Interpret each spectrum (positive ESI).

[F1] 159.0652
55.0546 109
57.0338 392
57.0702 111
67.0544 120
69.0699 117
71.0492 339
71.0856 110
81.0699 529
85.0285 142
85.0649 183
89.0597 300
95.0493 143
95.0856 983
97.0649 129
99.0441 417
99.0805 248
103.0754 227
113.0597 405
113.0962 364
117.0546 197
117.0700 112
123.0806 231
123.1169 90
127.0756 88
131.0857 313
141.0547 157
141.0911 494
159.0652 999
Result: Likely formula C7H10O4 ([M+H]+, ion C7H11O4+). Confidence 0.88. Elutes at 11.0 min.
Peaks:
55.0546 = C4H7+
57.0338 = C3H5O+
57.0702 = C4H9+
67.0544 = C5H7+
69.0699 = C5H9+
71.0492 = C4H7O+
71.0856 = C5H11+
81.0699 = C6H9+
85.0285 = C4H5O2+
85.0649 = C5H9O+
89.0597 = C4H9O2+
95.0493 = C6H7O+
97.0649 = C6H9O+
99.0441 = C5H7O2+
103.0754 = C5H11O2+
113.0597 = C6H9O2+
117.0546 = C5H9O3+
141.0547 = C7H9O3+
159.0652 = precursor

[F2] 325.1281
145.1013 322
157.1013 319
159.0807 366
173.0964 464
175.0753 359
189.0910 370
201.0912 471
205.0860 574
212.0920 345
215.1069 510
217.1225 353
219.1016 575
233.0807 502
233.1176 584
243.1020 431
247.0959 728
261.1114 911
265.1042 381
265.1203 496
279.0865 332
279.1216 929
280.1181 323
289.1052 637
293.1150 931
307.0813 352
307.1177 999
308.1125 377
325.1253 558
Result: Likely formula C16H20O7 ([M+H]+, ion C16H21O7+). Confidence 0.88. Elutes at 11.1 min.
Peaks:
145.1013 = C11H13+
157.1013 = C12H13+
159.0807 = C11H11O+
173.0964 = C12H13O+
175.0753 = C11H11O2+
189.0910 = C12H13O2+
201.0912 = C13H13O2+
205.0860 = C12H13O3+
215.1069 = C14H15O2+
217.1225 = C14H17O2+
219.1016 = C13H15O3+
233.0807 = C13H13O4+
233.1176 = C14H17O3+
243.1020 = C15H15O3+
247.0959 = C14H15O4+
261.1114 = C15H17O4+
279.0865 = C14H15O6+
307.1177 = C16H19O6+
325.1253 = precursor

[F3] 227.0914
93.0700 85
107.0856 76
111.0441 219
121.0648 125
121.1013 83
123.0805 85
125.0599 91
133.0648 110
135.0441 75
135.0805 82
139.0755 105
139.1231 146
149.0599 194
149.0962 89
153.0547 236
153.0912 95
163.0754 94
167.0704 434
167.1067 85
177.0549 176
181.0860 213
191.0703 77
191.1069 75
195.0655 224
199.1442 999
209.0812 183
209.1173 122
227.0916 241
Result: Likely formula C11H14O5 ([M+H]+, ion C11H15O5+). Confidence 0.78. Elutes at 11.2 min.
Peaks:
93.0700 = C7H9+
107.0856 = C8H11+
111.0441 = C6H7O2+
121.0648 = C8H9O+
121.1013 = C9H13+
123.0805 = C8H11O+
125.0599 = C7H9O2+
133.0648 = C9H9O+
135.0441 = C8H7O2+
135.0805 = C9H11O+
139.0755 = C8H11O2+
149.0599 = C9H9O2+
149.0962 = C10H13O+
153.0547 = C8H9O3+
153.0912 = C9H13O2+
163.0754 = C10H11O2+
167.0704 = C9H11O3+
177.0549 = C10H9O3+
181.0860 = C10H13O3+
191.0703 = C11H11O3+
195.0655 = C10H11O4+
209.0812 = C11H13O4+
227.0916 = precursor

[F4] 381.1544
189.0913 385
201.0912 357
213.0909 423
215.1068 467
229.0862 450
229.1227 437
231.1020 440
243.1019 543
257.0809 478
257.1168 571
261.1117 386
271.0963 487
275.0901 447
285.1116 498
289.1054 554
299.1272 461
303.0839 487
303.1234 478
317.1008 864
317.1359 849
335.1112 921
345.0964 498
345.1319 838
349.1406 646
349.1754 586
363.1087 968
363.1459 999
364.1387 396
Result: Likely formula C19H24O8 ([M+H]+, ion C19H25O8+). Elutes at 11.2 min.

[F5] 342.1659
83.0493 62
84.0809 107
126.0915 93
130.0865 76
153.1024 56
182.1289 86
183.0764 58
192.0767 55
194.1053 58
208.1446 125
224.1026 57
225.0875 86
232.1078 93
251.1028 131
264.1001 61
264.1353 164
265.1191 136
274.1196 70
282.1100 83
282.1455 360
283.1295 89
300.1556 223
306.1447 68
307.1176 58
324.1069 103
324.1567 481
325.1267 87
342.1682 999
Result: Likely formula C15H23N3O6 ([M+H]+, ion C15H24N3O6+). Likely class: Carboxylic acids and derivatives. Confidence 0.95. Elutes at 11.1 min.
Peaks:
83.0493 = C5H7O+
84.0809 = C5H10N+
126.0915 = C7H12NO+
130.0865 = C6H12NO2+
153.1024 = C8H13N2O+
182.1289 = C9H16N3O+
183.0764 = C8H11N2O3+
192.0767 = C9H10N3O2+
194.1053 = C10H14N2O2+•
208.1446 = C11H18N3O+
224.1026 = C10H14N3O3+
225.0875 = C10H13N2O4+
232.1078 = C12H14N3O2+
251.1028 = C12H15N2O4+
264.1001 = C14H16O5+•
264.1353 = C13H18N3O3+
265.1191 = C13H17N2O4+
274.1196 = C14H16N3O3+
282.1100 = C14H18O6+•
282.1455 = C13H20N3O4+
283.1295 = C13H19N2O5+
300.1556 = C13H22N3O5+
306.1447 = C15H20N3O4+
342.1682 = precursor

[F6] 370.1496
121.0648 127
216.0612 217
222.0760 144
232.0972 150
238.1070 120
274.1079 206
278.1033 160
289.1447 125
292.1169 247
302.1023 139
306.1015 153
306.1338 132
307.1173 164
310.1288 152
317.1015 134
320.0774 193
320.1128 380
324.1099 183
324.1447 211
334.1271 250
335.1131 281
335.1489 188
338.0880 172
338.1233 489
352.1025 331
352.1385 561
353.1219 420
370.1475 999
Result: Mass differences fit H2O to 352.1385, CH4O to 338.1233, H2O + NH3 to 335.1131, CH2O2 to 324.1447. By mass alone: 121.0648 C8H9O+. No confident formula. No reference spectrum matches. Elutes at 11.0 min.

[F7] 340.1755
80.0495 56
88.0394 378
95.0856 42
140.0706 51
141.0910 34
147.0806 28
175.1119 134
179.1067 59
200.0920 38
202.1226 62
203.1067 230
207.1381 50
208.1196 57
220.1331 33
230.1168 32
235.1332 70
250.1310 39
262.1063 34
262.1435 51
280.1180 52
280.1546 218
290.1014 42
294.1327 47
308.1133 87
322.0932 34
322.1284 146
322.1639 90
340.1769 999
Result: Likely formula C17H25NO6 ([M+H]+, ion C17H26NO6+). Confidence 0.85. Elutes at 11.0 min.
Peaks:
80.0495 = C5H6N+
88.0394 = C3H6NO2+
95.0856 = C7H11+
140.0706 = C7H10NO2+
141.0910 = C8H13O2+
147.0806 = C10H11O+
175.1119 = C12H15O+
179.1067 = C11H15O2+
200.0920 = C9H14NO4+
202.1226 = C13H16NO+
203.1067 = C13H15O2+
207.1381 = C13H19O2+
220.1331 = C13H18NO2+
230.1168 = C14H16NO2+
235.1332 = C14H19O3+
262.1435 = C15H20NO3+
280.1180 = C14H18NO5+
280.1546 = C15H22NO4+
340.1769 = precursor

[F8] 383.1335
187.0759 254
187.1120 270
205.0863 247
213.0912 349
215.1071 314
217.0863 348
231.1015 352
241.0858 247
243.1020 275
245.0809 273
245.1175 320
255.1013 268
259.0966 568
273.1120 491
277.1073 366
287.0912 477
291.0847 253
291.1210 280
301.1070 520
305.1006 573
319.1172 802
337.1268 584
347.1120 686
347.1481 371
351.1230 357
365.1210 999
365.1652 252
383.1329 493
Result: Likely formula C18H22O9 ([M+H]+, ion C18H23O9+). Confidence 0.94. Elutes at 10.9 min.
Peaks:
187.0759 = C12H11O2+
187.1120 = C13H15O+
205.0863 = C12H13O3+
213.0912 = C14H13O2+
215.1071 = C14H15O2+
217.0863 = C13H13O3+
231.1015 = C14H15O3+
241.0858 = C15H13O3+
243.1020 = C15H15O3+
245.0809 = C14H13O4+
245.1175 = C15H17O3+
255.1013 = C16H15O3+
259.0966 = C15H15O4+
273.1120 = C16H17O4+
277.1073 = C15H17O5+
287.0912 = C16H15O5+
301.1070 = C17H17O5+
319.1172 = C17H19O6+
347.1120 = C18H19O7+
383.1329 = precursor

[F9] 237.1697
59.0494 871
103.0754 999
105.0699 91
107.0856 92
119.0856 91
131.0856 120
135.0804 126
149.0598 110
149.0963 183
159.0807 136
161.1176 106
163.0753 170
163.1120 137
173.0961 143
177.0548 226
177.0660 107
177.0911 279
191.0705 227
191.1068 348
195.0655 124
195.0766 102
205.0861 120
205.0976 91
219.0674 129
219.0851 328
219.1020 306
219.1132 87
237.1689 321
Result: Likely formula C11H24O5 ([M+H]+, ion C11H25O5+). Elutes at 11.1 min.

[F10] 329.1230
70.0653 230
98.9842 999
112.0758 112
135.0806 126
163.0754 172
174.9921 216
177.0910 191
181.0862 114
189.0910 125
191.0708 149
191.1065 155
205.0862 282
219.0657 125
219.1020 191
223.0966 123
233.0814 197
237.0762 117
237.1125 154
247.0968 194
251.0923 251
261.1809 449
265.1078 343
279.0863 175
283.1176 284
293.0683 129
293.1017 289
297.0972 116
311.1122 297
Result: Mass differences fit H2O to 311.1122, 2 H2O to 293.1017, CH2O2 to 283.1176, CH2O2 + H2O to 265.1078. By mass alone: 135.0806 C9H11O+, 112.0758 C6H10NO+, 70.0653 C4H8N+. Often a marker: 70.0653 (proline immonium); isomers are possible. No confident formula. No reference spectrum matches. Elutes at 11.2 min.

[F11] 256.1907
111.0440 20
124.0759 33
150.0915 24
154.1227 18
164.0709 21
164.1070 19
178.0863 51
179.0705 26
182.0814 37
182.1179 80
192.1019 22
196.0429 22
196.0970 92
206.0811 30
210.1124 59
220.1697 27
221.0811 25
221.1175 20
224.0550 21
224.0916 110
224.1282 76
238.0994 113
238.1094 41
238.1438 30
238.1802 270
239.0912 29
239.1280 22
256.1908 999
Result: Best ion formula, uncertain: C14H26NO3+. Elutes at 11.0 min.

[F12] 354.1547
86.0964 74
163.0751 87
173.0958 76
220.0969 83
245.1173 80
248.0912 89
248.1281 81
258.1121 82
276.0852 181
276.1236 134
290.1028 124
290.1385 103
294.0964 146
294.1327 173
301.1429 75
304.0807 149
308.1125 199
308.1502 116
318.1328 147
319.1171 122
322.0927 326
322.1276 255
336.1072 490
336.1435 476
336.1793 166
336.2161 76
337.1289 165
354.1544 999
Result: Ion formula C17H24NO7+; adduct and structure open. Confidence 0.99. Elutes at 11.0 min.
Peaks:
86.0964 = C5H12N+
163.0751 = C10H11O2+
173.0958 = C12H13O+
220.0969 = C12H14NO3+
245.1173 = C15H17O3+
248.0912 = C13H14NO4+
248.1281 = C14H18NO3+
258.1121 = C15H16NO3+
276.1236 = C15H18NO4+
290.1028 = C15H16NO5+
290.1385 = C16H20NO4+
308.1125 = C15H18NO6+
308.1502 = C16H22NO5+
319.1171 = C17H19O6+
336.1435 = C17H22NO6+
337.1289 = C17H21O7+
354.1544 = precursor

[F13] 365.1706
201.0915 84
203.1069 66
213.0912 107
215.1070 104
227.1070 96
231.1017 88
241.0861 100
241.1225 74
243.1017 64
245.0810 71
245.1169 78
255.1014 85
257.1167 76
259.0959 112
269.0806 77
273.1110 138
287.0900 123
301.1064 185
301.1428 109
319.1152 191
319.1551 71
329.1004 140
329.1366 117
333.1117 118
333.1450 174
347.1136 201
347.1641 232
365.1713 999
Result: Likely calcium adduct ion: CaC12H29N4O6+. Confidence 0.61. Elutes at 11.2 min.

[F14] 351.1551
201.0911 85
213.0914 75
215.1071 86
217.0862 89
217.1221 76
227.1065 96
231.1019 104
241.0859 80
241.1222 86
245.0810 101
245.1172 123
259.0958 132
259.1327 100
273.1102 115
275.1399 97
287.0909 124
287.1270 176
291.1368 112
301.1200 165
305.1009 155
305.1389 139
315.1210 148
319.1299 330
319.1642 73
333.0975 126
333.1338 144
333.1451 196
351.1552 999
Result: Best ion formula, uncertain: C17H23N2O6+. Confidence 0.75. Elutes at 11.1 min.
Peaks:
201.0911 = C13H13O2+
213.0914 = C14H13O2+
215.1071 = C14H15O2+
217.0862 = C13H13O3+
217.1221 = C14H17O2+
227.1065 = C15H15O2+
231.1019 = C14H15O3+
241.0859 = C15H13O3+
241.1222 = C16H17O2+
245.0810 = C14H13O4+
245.1172 = C15H17O3+
259.0958 = C15H15O4+
259.1327 = C16H19O3+
275.1399 = C15H19N2O3+
287.0909 = C16H15O5+
319.1299 = C16H19N2O5+
333.1451 = C17H21N2O5+
351.1552 = precursor

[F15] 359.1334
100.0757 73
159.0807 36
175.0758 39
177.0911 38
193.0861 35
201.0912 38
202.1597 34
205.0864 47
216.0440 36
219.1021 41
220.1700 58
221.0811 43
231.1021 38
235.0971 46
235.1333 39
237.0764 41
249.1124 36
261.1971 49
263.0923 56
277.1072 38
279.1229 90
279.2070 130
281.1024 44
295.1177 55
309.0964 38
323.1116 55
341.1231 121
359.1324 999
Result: Mass differences fit H2O to 341.1231, 2 H2O to 323.1116, CH2O2 + H2O to 295.1177. By mass alone: 100.0757 C5H10NO+. No confident formula. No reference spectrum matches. Elutes at 11.1 min.

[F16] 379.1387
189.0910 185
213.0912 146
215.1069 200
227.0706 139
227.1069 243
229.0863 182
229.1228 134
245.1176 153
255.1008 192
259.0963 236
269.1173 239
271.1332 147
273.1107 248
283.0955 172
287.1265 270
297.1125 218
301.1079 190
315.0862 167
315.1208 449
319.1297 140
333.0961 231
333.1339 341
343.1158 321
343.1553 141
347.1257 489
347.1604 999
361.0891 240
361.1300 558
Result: Likely formula C19H22O8 ([M+H]+, ion C19H23O8+). Elutes at 11.0 min.

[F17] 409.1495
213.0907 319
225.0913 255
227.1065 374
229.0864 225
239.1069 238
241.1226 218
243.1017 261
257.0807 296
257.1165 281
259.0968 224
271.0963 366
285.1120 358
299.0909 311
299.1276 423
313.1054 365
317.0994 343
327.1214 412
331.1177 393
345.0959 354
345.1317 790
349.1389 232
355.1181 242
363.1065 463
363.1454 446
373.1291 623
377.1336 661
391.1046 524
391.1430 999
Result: Likely formula C20H24O9 ([M+H]+, ion C20H25O9+). Confidence 0.87. Elutes at 11.1 min.
Peaks:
213.0907 = C14H13O2+
225.0913 = C15H13O2+
227.1065 = C15H15O2+
229.0864 = C14H13O3+
239.1069 = C16H15O2+
241.1226 = C16H17O2+
243.1017 = C15H15O3+
257.0807 = C15H13O4+
257.1165 = C16H17O3+
259.0968 = C15H15O4+
271.0963 = C16H15O4+
285.1120 = C17H17O4+
299.0909 = C17H15O5+
299.1276 = C18H19O4+
331.1177 = C18H19O6+
355.1181 = C20H19O6+
373.1291 = C20H21O7+

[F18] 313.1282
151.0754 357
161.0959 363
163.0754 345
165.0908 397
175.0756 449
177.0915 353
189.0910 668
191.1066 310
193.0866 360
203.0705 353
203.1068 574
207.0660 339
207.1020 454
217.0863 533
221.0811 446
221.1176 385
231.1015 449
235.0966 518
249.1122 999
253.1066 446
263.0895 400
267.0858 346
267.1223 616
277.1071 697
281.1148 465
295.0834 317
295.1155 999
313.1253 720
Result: Mass differences fit 2 H2O to 277.1071, CH2O2 to 267.1223, C2H4O2 to 253.1066, CH2O2 + H2O to 249.1122. By mass alone: 161.0959 C11H13O+, 151.0754 C9H11O2+. No confident formula. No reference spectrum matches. Elutes at 11.1 min.

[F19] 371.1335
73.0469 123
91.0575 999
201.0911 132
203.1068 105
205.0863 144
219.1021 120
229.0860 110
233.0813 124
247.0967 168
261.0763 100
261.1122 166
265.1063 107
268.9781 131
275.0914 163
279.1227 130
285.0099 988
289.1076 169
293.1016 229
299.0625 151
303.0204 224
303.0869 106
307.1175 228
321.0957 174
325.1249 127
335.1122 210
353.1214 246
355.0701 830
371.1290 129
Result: Likely formula C17H22O9 ([M+H]+, ion C17H23O9+). Elutes at 11.2 min.

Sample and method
Source given for the study: environmental samples
Preparation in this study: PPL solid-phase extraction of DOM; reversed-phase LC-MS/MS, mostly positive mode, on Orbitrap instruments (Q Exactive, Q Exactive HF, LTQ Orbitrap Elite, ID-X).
Sample: method: laboratory 24; extract: PPL solid-phase extraction; material: algae extract 15% in marine DOM
Title: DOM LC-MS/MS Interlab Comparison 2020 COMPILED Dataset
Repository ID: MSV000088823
